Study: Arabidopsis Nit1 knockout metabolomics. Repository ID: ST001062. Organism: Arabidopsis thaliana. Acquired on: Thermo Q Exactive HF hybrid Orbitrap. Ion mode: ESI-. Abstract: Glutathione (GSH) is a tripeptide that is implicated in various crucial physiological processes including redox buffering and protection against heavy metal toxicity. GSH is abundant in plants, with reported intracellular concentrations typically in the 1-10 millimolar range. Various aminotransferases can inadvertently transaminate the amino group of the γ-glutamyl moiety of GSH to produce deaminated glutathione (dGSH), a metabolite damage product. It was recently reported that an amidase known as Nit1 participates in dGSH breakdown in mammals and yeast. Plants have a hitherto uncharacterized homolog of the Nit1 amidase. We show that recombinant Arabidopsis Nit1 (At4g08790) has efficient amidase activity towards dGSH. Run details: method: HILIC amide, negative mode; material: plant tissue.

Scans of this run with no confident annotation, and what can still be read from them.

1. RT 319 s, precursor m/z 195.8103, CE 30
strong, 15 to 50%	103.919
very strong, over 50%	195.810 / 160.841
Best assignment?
Reads as inorganic or metal-containing ion.

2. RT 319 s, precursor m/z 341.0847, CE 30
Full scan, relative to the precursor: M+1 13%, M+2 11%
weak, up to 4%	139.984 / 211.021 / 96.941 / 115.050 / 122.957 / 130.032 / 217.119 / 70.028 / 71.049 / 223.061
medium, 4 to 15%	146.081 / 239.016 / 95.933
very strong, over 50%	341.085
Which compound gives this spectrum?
Low-mass fragments fit 146.081 C6H12NO3-, 70.028 C3H4NO-.

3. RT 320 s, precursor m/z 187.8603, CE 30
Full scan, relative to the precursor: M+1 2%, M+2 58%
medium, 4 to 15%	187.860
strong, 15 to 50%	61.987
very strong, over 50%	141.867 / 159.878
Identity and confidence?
Reads as inorganic or metal-containing ion.

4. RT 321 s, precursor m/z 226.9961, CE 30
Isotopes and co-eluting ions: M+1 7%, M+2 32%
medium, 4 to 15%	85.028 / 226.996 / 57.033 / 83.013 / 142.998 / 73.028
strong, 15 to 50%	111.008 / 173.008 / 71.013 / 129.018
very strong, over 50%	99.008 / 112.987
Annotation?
Fragments: 112.987 C4HO4-, 99.008 C4H3O3-. Ion C6H8ClO7-, likely [M-H]- of C6H9ClO7; structure open.
Candidates, with the chance of each: O=C1OC(C(O)CO)C2(O)OC12O as [M+Cl]-, p=8%; 5-[(1S)-1,2-dihydroxyethyl]-4-hydroperoxyoxolane-2,3-dione, O=C1OC(C(O)CO)C(OO)C1=O as [M+Cl]-, p=7%; 5-[(1S)-1,2-dihydroxyethyl]-3,3-dihydroxyoxolane-2,4-dione, O=C1OC(C(O)CO)C(=O)C1(O)O as [M+Cl]-, p=6%; O=C(O)C(O)C(O)C(Cl)C(O)C(=O)O as [M-H]- (in silico), p=4%; other, p=75%

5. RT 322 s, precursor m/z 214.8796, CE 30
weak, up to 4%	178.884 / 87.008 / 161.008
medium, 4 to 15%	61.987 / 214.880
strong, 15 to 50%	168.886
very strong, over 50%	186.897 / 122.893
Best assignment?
Reads as inorganic or metal-containing ion.

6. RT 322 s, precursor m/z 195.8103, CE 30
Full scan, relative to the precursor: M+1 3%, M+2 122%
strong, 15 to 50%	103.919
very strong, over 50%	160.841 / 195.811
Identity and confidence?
Reads as inorganic or metal-containing ion. A better scan would help confirm this.

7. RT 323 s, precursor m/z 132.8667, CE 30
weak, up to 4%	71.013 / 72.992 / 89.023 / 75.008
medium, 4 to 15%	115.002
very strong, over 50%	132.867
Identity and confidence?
Unassigned.

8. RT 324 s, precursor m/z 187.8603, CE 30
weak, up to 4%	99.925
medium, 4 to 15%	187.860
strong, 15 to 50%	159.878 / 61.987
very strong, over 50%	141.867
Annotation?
Reads as inorganic or metal-containing ion.

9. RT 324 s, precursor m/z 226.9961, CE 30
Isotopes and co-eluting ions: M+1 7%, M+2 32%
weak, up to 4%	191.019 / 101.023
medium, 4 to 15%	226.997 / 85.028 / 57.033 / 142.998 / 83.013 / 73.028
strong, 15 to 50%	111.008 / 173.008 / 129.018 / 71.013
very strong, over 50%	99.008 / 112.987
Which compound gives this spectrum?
Assigned ions: 112.987 C4HO4-, 111.008 C5H3O3-, 99.008 C4H3O3-. Ion C6H8ClO7-, likely [M-H]- of C6H9ClO7; structure open.
Candidates, with the chance of each: O=C1OC(C(O)CO)C2(O)OC12O as [M+Cl]-, p=8%; 5-[(1S)-1,2-dihydroxyethyl]-4-hydroperoxyoxolane-2,3-dione, O=C1OC(C(O)CO)C(OO)C1=O as [M+Cl]-, p=7%; 5-[(1S)-1,2-dihydroxyethyl]-3,3-dihydroxyoxolane-2,4-dione, O=C1OC(C(O)CO)C(=O)C1(O)O as [M+Cl]-, p=6%; O=C(O)C(O)C(O)C(Cl)C(O)C(=O)O as [M-H]- (in silico), p=4%; other, p=75%

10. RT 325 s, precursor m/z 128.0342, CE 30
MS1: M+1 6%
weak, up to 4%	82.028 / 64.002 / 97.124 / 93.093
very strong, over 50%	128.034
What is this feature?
Composition C5H6NO3-; not identified further. Class: Carboxylic acids and derivatives. A better scan would help confirm this.

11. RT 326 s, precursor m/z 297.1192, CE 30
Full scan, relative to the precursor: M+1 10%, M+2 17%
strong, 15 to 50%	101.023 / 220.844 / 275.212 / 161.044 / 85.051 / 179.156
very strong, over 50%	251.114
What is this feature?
Composition C11H21O9-; not identified further. A better scan would help confirm this.

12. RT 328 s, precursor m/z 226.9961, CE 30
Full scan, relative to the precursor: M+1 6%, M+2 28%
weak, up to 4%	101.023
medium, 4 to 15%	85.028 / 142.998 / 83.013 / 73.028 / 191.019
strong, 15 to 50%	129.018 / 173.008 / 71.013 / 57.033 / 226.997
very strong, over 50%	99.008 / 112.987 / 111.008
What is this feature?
Fragments: 112.987 C4HO4-, 111.008 C5H3O3-, 99.008 C4H3O3-. Ion C6H8ClO7-, likely [M-H]- of C6H9ClO7; structure open.
Candidates, with the chance of each: O=C1OC(C(O)CO)C2(O)OC12O as [M+Cl]-, p=8%; 5-[(1S)-1,2-dihydroxyethyl]-4-hydroperoxyoxolane-2,3-dione, O=C1OC(C(O)CO)C(OO)C1=O as [M+Cl]-, p=7%; 5-[(1S)-1,2-dihydroxyethyl]-3,3-dihydroxyoxolane-2,4-dione, O=C1OC(C(O)CO)C(=O)C1(O)O as [M+Cl]-, p=6%; O=C(O)C(O)C(O)C(Cl)C(O)C(=O)O as [M-H]- (in silico), p=4%; other, p=75%

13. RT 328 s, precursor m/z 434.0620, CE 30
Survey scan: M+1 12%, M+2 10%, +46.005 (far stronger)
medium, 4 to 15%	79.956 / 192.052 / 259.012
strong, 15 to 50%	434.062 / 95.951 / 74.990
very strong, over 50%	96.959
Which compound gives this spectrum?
Fragments: 192.052 C7H14NOS2-, 96.959 HO4S-, 74.990 C2H3OS-. Tentatively 5-Methylthio-n-pentyl glucosinolate, CSCCCCCC(=NOS(=O)(=O)O)SC1OC(CO)C(O)C(O)C1O (C13H25NO9S3, [M-H]-). Class: Organooxygen compounds.
Candidates for C13H25NO9S3 [M-H]-, with the chance of each: 5-Methylthio-n-pentyl glucosinolate, CSCCCCCC(=NOS(=O)(=O)O)SC1OC(CO)C(O)C(O)C1O, p=68%; other, p=32%

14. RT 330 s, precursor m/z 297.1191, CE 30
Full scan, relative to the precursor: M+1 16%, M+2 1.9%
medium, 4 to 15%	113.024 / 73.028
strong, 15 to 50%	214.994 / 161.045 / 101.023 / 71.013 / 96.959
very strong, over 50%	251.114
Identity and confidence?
Fragments: 161.045 C6H9O5-, 113.024 C5H5O3-, 101.023 C4H5O3-, 73.028 C3H5O2-, 71.013 C3H3O2-. Composition C11H21O9-; not identified further.

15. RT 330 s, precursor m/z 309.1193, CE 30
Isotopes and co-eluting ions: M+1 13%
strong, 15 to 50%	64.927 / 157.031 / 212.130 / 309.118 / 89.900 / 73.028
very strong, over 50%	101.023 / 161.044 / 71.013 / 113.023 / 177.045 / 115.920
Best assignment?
Assigned ions: 161.044 C6H9O5-, 101.023 C4H5O3-. Ion C12H21O9-, likely [M-H]- of C12H22O9; structure open.
Candidates for C12H22O9 [M-H]-, with the chance of each: OCC1OC(OCC2CC(O)C(O)CO2)C(O)C(O)C1O, p=8%; OCC1OCCC(OC2OC(CO)C(O)C(O)C2O)C1O, p=8%; COC1OC(COC2OC(C)C(O)C(O)C2O)C(O)C1O, p=8%; OCC1CCC(O)C(OC2OC(CO)C(O)C(O)C2O)O1, p=6%; other, p=70%

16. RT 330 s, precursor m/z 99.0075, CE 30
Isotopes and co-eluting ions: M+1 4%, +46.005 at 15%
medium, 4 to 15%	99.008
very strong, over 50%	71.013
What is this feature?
Ion C4H3O3-, likely [M-H]- of C4H4O3; structure open.

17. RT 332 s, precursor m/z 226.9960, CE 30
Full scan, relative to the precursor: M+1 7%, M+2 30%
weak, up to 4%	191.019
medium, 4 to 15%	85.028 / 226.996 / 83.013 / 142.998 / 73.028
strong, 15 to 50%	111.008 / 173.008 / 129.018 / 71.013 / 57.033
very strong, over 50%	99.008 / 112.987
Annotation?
Fragments: 112.987 C4HO4-, 111.008 C5H3O3-, 99.008 C4H3O3-. Ion C6H8ClO7-, likely [M-H]- of C6H9ClO7; structure open.
Candidates, with the chance of each: O=C1OC(C(O)CO)C2(O)OC12O as [M+Cl]-, p=8%; 5-[(1S)-1,2-dihydroxyethyl]-4-hydroperoxyoxolane-2,3-dione, O=C1OC(C(O)CO)C(OO)C1=O as [M+Cl]-, p=7%; 5-[(1S)-1,2-dihydroxyethyl]-3,3-dihydroxyoxolane-2,4-dione, O=C1OC(C(O)CO)C(=O)C1(O)O as [M+Cl]-, p=6%; O=C(O)C(O)C(O)C(Cl)C(O)C(=O)O as [M-H]- (in silico), p=4%; other, p=75%

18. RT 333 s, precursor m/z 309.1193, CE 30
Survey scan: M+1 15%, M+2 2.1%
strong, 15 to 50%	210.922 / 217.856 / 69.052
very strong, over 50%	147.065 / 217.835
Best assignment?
Composition C12H21O9-; not identified further. A better scan would help confirm this. Some main peaks are unassigned, so the spectrum may be mixed.

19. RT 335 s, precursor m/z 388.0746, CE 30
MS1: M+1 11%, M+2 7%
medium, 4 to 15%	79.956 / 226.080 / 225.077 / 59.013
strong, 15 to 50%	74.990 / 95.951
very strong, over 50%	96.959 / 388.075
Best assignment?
Low-mass fragments fit 59.013 C2H3O2-.

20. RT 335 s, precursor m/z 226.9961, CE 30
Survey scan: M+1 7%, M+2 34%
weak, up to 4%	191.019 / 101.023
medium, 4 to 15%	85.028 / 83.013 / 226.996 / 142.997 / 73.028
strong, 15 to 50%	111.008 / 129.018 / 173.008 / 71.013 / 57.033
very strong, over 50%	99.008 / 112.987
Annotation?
Assigned ions: 112.987 C4HO4-, 99.008 C4H3O3-. Ion C6H8ClO7-, likely [M-H]- of C6H9ClO7; structure open.
Candidates, with the chance of each: O=C1OC(C(O)CO)C2(O)OC12O as [M+Cl]-, p=8%; 5-[(1S)-1,2-dihydroxyethyl]-4-hydroperoxyoxolane-2,3-dione, O=C1OC(C(O)CO)C(OO)C1=O as [M+Cl]-, p=7%; 5-[(1S)-1,2-dihydroxyethyl]-3,3-dihydroxyoxolane-2,4-dione, O=C1OC(C(O)CO)C(=O)C1(O)O as [M+Cl]-, p=6%; O=C(O)C(O)C(O)C(Cl)C(O)C(=O)O as [M-H]- (in silico), p=4%; other, p=75%

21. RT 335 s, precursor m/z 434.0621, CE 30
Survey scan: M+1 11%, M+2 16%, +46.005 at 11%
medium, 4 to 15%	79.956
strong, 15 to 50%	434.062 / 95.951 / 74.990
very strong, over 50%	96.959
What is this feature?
Fragment formulas: 96.959 HO4S-, 74.990 C2H3OS-. Tentatively 5-Methylthio-n-pentyl glucosinolate, CSCCCCCC(=NOS(=O)(=O)O)SC1OC(CO)C(O)C(O)C1O (C13H25NO9S3, [M-H]-). Class: Organooxygen compounds.
Candidates for C13H25NO9S3 [M-H]-, with the chance of each: 5-Methylthio-n-pentyl glucosinolate, CSCCCCCC(=NOS(=O)(=O)O)SC1OC(CO)C(O)C(O)C1O, p=68%; other, p=32%

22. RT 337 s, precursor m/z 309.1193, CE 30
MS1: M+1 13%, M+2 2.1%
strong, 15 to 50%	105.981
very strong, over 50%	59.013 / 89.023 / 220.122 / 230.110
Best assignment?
Assigned ions: 89.023 C3H5O3-, 59.013 C2H3O2-. Tentative composition C12H21O9-.
Candidates for C12H22O9 [M-H]-, with the chance of each: CC1OC(OC2C(O)C(O)OC(CO)C2O)C(O)CC1O, p=33%; OCC1OC(OC2CC(O)C(O)C(CO)O2)CC(O)C1O, p=8%; other, p=59%

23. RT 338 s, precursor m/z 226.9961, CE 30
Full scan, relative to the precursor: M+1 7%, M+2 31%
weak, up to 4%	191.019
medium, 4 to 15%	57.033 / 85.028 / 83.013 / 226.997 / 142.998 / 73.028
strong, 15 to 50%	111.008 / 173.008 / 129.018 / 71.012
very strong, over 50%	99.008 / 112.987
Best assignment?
Assigned ions: 173.008 C6H5O6-, 112.987 C4HO4-, 111.008 C5H3O3-, 99.008 C4H3O3-. Ion C6H8ClO7-, likely [M-H]- of C6H9ClO7; structure open.
Candidates, with the chance of each: O=C1OC(C(O)CO)C2(O)OC12O as [M+Cl]-, p=8%; 5-[(1S)-1,2-dihydroxyethyl]-4-hydroperoxyoxolane-2,3-dione, O=C1OC(C(O)CO)C(OO)C1=O as [M+Cl]-, p=7%; 5-[(1S)-1,2-dihydroxyethyl]-3,3-dihydroxyoxolane-2,4-dione, O=C1OC(C(O)CO)C(=O)C1(O)O as [M+Cl]-, p=6%; O=C(O)C(O)C(O)C(Cl)C(O)C(=O)O as [M-H]- (in silico), p=4%; other, p=75%

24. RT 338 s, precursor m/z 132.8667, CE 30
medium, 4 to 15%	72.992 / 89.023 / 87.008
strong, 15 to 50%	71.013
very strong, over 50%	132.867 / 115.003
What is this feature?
No annotation. The spectrum may be mixed.

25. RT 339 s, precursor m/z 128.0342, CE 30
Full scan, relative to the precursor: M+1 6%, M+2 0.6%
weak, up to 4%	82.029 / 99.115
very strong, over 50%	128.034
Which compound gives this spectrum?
Tentative composition C5H6NO3-. A better scan would help confirm this.
